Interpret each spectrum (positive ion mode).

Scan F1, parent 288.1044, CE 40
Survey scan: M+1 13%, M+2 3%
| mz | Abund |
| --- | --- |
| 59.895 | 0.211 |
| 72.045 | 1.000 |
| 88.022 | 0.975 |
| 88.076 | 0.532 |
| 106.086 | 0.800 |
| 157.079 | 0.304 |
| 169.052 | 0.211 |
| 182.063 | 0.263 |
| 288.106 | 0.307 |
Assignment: C16H18NO2S+; most likely C16H17NO2S as [M+H]+. No structure assigned. A better scan would help confirm this. (p = 0.73). Elutes at 2.9 min.
Chance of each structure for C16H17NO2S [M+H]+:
CN(C)C(=S)Oc1ccc(Cc2ccccc2O)cc1 (in silico) (0.15)
something else (0.85)
Peak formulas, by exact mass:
288.106 precursor
182.063 C9H12NOS+
169.052 C11H7NO+•
106.086 C4H12NO2+
88.076 C4H10NO+
88.022 C3H6NS+
72.045 C3H6NO+

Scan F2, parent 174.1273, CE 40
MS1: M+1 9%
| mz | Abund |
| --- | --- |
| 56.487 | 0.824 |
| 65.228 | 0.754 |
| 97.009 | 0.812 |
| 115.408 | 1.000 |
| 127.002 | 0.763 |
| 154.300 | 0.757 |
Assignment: The ion is C12H16N+. A better scan would help confirm this. Much of the strong signal is not assigned to this ion. Elutes at 2.8 min.

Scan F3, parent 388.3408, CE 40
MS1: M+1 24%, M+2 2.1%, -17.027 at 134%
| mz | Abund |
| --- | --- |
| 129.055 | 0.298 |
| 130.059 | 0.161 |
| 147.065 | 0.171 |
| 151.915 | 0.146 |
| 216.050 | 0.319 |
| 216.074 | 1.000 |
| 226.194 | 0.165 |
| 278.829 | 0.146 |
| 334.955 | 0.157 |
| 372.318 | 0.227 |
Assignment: The ion is C22H46NO4+. This ion alone may not settle the call. Much of the strong signal is not assigned to this ion. Elutes at 2.7 min.

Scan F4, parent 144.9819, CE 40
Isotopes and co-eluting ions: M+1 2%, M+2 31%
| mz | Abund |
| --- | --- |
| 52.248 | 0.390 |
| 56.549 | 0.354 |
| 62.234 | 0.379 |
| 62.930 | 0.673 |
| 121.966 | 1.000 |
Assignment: Reads as inorganic or metal-containing ion. (p = 0.80). Elutes at 3.0 min.

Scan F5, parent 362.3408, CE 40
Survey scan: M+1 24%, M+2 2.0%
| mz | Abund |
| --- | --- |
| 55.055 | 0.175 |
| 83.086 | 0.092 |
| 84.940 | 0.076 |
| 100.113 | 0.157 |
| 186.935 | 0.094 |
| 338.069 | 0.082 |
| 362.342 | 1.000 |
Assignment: C24H44NO+; most likely C24H43NO as [M+H]+. No structure assigned. Class: Fatty Acyls. (p = 0.71). Elutes at 2.7 min.
Peak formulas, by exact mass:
362.342 precursor
100.113 C6H14N+
83.086 C6H11+
55.055 C4H7+

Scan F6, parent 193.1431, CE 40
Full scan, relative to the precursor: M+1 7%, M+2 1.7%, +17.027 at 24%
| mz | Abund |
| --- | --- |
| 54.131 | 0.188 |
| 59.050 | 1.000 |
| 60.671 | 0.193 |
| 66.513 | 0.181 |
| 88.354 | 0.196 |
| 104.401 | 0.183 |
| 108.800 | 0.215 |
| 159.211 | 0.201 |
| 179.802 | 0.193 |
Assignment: The ion is C9H21O4+. A better scan would help confirm this. Much of the strong signal is not assigned to this ion. Elutes at 3.3 min.

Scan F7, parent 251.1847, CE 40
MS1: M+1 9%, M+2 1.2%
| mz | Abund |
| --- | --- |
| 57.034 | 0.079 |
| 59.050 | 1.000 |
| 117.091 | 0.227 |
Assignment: Tentatively Tetrapropylene glycol, CC(O)COC(C)COC(C)COC(C)CO (C12H26O5, [M+H]+). Class: Organooxygen compounds. (p = 0.53). Elutes at 3.1 min.
Chance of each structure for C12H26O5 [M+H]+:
Tetrapropylene glycol, CC(O)COC(C)COC(C)COC(C)CO (0.53)
CC(O)COCC(C)OC(C)COCC(C)O (0.07)
1-[2-[2-(2-hydroxypropoxy)propoxy]propoxy]propan-2-ol, CC(O)COCC(C)OCC(C)OCC(C)O (0.06)
3-[3-[3-(3-hydroxypropoxy)propoxy]propoxy]propan-1-ol, OCCCOCCCOCCCOCCCO (0.04)
something else (0.30)
Peak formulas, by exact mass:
117.091 C6H13O2+
59.050 C3H7O+
57.034 C3H5O+

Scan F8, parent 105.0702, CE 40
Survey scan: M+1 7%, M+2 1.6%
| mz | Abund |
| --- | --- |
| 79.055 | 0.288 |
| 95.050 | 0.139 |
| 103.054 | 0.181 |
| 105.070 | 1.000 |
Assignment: The ion is C8H9+. Elutes at 2.9 min.

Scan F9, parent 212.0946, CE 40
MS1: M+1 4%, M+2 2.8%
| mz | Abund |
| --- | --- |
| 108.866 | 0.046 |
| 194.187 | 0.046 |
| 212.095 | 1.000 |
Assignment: Ion formula probably C7H18NO4S+. A better scan would help confirm this. Elutes at 2.8 min.

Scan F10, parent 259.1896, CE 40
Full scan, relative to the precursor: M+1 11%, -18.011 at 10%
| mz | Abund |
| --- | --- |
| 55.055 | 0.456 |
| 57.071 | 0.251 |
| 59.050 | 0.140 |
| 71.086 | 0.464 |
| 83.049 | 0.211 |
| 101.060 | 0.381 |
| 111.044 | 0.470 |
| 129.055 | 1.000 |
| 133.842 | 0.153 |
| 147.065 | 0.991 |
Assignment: [M+H]+ of C14H26O4; probably Mono(2-ethylhexyl) adipate, CCCCC(CC)COC(=O)CCCCC(=O)O or a near isomer. (p = 0.82). Elutes at 2.8 min.
Chance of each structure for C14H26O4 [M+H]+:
Mono(2-ethylhexyl) adipate, CCCCC(CC)COC(=O)CCCCC(=O)O (0.40)
Diisobutyl adipate, CC(C)COC(=O)CCCCC(=O)OCC(C)C (0.04)
something else (0.56)
Peak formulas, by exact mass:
147.065 C6H11O4+
129.055 C6H9O3+
111.044 C6H7O2+
101.060 C5H9O2+
83.049 C5H7O+
71.086 C5H11+
59.050 C3H7O+
57.071 C4H9+
55.055 C4H7+

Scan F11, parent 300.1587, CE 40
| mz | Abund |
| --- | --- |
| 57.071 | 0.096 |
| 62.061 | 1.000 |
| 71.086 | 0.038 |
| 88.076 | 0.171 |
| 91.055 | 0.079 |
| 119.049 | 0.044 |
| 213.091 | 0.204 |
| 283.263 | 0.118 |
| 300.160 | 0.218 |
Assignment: Ion formula probably C18H22NO3+. (p = 0.77) The spectrum may be mixed. Elutes at 2.9 min.
Peak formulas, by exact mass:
300.160 precursor
213.091 C14H13O2+ (loss of C4H9NO)
119.049 C8H7O+
91.055 C7H7+
88.076 C4H10NO+
62.061 C2H8NO+
57.071 C4H9+

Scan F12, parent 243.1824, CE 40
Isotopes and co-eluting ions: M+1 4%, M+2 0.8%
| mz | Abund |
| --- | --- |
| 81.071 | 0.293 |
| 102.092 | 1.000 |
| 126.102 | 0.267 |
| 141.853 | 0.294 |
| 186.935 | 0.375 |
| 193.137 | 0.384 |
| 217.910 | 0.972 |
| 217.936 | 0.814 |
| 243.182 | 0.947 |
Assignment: Reads as multiply charged ion. This ion alone may not settle the call. (p = 0.90). Elutes at 2.9 min.

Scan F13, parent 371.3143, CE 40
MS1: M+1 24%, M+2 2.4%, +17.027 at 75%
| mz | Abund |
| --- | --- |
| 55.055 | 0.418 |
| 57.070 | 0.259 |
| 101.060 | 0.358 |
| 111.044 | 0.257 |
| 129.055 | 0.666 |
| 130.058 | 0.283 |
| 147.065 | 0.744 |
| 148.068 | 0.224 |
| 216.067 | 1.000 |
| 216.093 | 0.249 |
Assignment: The ion is C22H43O4+. (p = 0.93). Elutes at 2.7 min.
Peak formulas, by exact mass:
147.065 C6H11O4+
129.055 C6H9O3+
111.044 C6H7O2+
101.060 C5H9O2+
57.070 C4H9+
55.055 C4H7+

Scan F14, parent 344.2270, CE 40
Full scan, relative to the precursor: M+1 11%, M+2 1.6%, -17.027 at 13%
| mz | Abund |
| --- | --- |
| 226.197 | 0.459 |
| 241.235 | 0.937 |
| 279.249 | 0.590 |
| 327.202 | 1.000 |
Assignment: Ion formula probably C14H34NO8+. Elutes at 3.3 min.

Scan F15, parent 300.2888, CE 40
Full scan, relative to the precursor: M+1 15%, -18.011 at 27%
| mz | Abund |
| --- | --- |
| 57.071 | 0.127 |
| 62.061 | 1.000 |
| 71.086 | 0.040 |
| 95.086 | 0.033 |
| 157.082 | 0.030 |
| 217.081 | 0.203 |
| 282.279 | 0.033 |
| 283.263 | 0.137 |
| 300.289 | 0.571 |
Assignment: [M+H]+ of C18H37NO2; probably Palmitoylethanolamide, CCCCCCCCCCCCCCCC(=O)NCCO or a near isomer. Class: Organonitrogen compounds. (p = 0.86). Elutes at 2.7 min.
Chance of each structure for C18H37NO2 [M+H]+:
Palmitoylethanolamide, CCCCCCCCCCCCCCCC(=O)NCCO (0.86)
something else (0.14)
Peak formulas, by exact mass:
300.289 precursor
283.263 C18H35O2+ (loss of NH3)
62.061 C2H8NO+
57.071 C4H9+

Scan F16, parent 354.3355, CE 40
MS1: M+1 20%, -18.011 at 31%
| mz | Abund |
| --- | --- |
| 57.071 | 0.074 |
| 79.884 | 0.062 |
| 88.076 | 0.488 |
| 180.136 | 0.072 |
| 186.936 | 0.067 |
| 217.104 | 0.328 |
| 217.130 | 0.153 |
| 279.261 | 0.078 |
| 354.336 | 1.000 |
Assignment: Ion formula probably C22H44NO2+. Elutes at 2.8 min.

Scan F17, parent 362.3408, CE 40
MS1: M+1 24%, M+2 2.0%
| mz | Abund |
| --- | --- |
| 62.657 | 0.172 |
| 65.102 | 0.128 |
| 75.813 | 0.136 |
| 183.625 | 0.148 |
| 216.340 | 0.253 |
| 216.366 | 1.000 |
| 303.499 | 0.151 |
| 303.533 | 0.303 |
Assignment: The ion is C24H44NO+. A better scan would help confirm this. Much of the strong signal is not assigned to this ion. Elutes at 2.7 min.

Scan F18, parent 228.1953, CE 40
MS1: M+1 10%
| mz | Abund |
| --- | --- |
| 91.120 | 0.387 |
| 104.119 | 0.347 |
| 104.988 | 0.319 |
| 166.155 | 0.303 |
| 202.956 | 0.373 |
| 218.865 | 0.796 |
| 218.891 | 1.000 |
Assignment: Ion formula probably C13H26NO2+. Much of the strong signal is not assigned to this ion. Elutes at 2.9 min.

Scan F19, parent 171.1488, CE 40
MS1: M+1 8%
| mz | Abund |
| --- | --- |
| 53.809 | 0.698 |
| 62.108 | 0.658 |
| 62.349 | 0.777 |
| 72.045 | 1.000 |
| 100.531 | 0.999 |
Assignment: The ion is C9H19N2O+. A better scan would help confirm this. Much of the strong signal is not assigned to this ion. Elutes at 3.1 min.

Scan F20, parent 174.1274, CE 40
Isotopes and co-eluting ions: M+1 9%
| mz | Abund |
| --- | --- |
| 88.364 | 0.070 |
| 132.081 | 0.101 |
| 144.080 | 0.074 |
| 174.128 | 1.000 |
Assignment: C12H16N+; most likely C12H15N as [M+H]+. No structure assigned. A better scan would help confirm this. (p = 0.72). Elutes at 2.6 min.
Chance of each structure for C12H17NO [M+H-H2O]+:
Pentedrone, CCCC(NC)C(=O)c1ccccc1 (0.12)
something else (0.88)
Peak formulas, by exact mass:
174.128 precursor
144.080 C10H10N+ (loss of C2H6)
132.081 C9H10N+ (loss of C3H6)

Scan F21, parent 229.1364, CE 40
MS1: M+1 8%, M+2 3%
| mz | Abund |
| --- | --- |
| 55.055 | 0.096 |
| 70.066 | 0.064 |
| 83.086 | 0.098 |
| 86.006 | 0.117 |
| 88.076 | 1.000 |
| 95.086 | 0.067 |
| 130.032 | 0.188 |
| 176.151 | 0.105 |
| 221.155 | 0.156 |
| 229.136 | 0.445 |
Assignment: Tentatively N-cyclohexylmorpholine-4-carbothioamide, S=C(NC1CCCCC1)N1CCOCC1 (C11H20N2OS, [M+H]+). Class: Oxazinanes. (p = 0.67). Elutes at 3.0 min.
Chance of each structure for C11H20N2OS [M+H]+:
N-cyclohexylmorpholine-4-carbothioamide, S=C(NC1CCCCC1)N1CCOCC1 (0.67)
something else (0.33)
Peak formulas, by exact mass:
229.136 precursor
130.032 C5H8NOS+ (loss of C6H13N)
95.086 C7H11+
88.076 C4H10NO+
86.006 C3H4NS+
83.086 C6H11+
70.066 C4H8N+
55.055 C4H7+

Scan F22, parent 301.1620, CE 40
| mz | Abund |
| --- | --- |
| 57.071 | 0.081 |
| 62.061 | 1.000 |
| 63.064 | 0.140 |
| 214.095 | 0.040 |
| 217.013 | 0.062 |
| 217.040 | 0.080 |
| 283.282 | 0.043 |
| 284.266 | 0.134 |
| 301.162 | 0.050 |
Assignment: Ion formula probably C18H22NO3+. The selected precursor is its M+1 isotope peak. (p = 0.76) The spectrum may be mixed. Elutes at 3.0 min.

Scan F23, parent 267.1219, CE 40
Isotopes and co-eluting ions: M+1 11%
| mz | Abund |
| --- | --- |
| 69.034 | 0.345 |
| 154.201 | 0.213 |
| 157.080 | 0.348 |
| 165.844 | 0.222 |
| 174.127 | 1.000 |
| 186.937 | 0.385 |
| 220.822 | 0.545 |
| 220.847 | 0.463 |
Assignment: Ion formula probably C14H19O5+. A better scan would help confirm this. Much of the strong signal is not assigned to this ion. Elutes at 2.9 min.

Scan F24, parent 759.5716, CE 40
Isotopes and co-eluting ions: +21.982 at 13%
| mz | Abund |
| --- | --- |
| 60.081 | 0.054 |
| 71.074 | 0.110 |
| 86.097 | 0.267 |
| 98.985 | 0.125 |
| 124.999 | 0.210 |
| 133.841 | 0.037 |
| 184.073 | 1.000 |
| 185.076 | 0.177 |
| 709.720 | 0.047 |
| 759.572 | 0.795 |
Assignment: Probably PC 34:2, C42H80NO8P, as [M+H]+. The selected precursor is its M+1 isotope peak. (p = 0.89). Elutes at 2.6 min.

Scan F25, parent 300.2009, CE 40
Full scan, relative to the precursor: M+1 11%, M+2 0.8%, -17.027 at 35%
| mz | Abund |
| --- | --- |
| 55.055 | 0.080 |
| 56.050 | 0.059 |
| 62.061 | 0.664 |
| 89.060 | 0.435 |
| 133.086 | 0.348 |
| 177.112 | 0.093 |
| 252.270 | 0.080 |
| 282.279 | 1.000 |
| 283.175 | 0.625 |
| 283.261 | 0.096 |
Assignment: The ion is C12H30NO7+. Elutes at 3.3 min.

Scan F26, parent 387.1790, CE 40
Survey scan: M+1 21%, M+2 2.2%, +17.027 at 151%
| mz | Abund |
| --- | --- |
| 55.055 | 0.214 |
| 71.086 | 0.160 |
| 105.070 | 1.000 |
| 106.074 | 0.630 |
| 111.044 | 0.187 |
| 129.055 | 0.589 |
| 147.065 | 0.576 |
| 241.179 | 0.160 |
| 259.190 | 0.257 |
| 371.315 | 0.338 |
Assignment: Ion formula probably C22H27O6+. (p = 0.54). Elutes at 2.9 min.
Chance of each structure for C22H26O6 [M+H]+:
Cc1ccc(C2OC3COC(c4ccc(C)cc4)OC3C(C(O)CO)O2)cc1 (0.38)
something else (0.62)
Peak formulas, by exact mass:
147.065 C6H11O4+
129.055 C6H9O3+
111.044 C6H7O2+
105.070 C8H9+
71.086 C5H11+
55.055 C4H7+

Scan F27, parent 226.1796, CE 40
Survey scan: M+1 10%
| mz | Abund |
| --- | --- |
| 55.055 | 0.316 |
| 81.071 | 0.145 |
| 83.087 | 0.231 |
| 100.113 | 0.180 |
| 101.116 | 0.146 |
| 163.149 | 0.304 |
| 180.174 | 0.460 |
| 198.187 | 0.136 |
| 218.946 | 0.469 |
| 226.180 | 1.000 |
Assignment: C13H24NO2+; most likely C13H23NO2 as [M+H]+. No structure assigned. Class: Carboxylic acids and derivatives. A better scan would help confirm this. (p = 0.72). Elutes at 3.2 min.
Peak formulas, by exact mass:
226.180 precursor
198.187 C12H24NO+ (loss of CO)
163.149 C12H19+ (loss of CH5NO2)
100.113 C6H14N+
83.087 C6H11+
81.071 C6H9+
55.055 C4H7+

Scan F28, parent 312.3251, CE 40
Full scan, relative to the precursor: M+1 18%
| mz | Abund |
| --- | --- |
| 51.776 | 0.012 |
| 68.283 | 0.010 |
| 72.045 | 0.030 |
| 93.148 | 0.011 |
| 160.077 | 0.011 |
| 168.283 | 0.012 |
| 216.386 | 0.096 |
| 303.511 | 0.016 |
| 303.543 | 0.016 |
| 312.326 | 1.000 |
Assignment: The ion is C20H42NO+. A better scan would help confirm this. Elutes at 2.7 min.

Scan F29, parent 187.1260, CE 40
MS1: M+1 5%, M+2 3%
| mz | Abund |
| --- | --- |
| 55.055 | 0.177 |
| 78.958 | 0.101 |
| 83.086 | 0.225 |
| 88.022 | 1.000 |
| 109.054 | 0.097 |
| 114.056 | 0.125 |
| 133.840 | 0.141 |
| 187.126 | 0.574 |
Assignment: [M+H]+ of C9H18N2S, probably 3-cyclohexyl-1,1-dimethylthiourea, CN(C)C(=S)NC1CCCCC1. (p = 0.75). Elutes at 3.0 min.
Chance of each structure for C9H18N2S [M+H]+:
3-cyclohexyl-1,1-dimethylthiourea, CN(C)C(=S)NC1CCCCC1 (0.75)
something else (0.25)
Peak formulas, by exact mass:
187.126 precursor
88.022 C3H6NS+ (loss of C6H13N)
83.086 C6H11+
55.055 C4H7+

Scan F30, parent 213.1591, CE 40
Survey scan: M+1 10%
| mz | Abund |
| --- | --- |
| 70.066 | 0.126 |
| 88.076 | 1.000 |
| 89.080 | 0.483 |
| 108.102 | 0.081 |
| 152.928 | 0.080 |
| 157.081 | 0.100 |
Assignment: C11H21N2O2+; most likely C11H20N2O2 as [M+H]+. No structure assigned. (p = 0.80). Elutes at 3.1 min.
Peak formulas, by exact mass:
88.076 C4H10NO+
70.066 C4H8N+

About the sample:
Mass spectrometer: Thermo Q Exactive Orbitrap
Preparation in this study: DMEM plus 10% FBS, with or without 0.2 mM hydrogen peroxide for 30 min, frozen, extracted with methanol plus amino acid internal standards, dried, reconstituted. ZIC-pHILIC column, Q Exactive Orbitrap.
Material: DMEM with 10% fetal bovine serum
Run type: medium control
Treatment: untreated
Sample metadata: group: NT; chromatography: HILIC; SeQuant ZIC-pHILIC 5um polymer, 150x2.1mm
Project: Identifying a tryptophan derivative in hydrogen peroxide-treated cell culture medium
